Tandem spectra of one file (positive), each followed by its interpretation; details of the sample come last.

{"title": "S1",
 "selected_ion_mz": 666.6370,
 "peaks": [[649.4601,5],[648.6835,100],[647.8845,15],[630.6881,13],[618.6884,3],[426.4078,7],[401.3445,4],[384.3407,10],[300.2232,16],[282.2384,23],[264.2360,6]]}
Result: Best ion formula, uncertain: C42H84NO4+. Some main peaks are unassigned, so the spectrum may be mixed. It comes off at 25.4 min.

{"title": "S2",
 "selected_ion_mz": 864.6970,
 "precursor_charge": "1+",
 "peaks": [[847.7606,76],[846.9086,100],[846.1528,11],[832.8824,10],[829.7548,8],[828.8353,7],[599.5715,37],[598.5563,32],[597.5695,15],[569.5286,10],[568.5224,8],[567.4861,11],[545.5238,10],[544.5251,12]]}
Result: Best ion formula, uncertain: C55H92NO6+. The selected precursor is its M+2 isotope peak. It comes off at 25.5 min.

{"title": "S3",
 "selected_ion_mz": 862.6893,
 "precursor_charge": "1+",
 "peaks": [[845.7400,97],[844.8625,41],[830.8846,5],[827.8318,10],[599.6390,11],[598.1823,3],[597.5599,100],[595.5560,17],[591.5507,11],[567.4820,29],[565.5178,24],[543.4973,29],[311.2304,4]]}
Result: Best ion formula, uncertain: C55H92NO6+. It comes off at 25.4 min.

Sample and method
Source given for the study: soil microbial community
Acquired on: LTQ Orbitrap Velos Pro
Study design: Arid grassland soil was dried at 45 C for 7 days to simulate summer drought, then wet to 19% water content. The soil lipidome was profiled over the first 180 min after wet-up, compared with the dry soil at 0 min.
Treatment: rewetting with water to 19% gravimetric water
Time: 180 min after wet-up
Material: arid grassland soil
Method: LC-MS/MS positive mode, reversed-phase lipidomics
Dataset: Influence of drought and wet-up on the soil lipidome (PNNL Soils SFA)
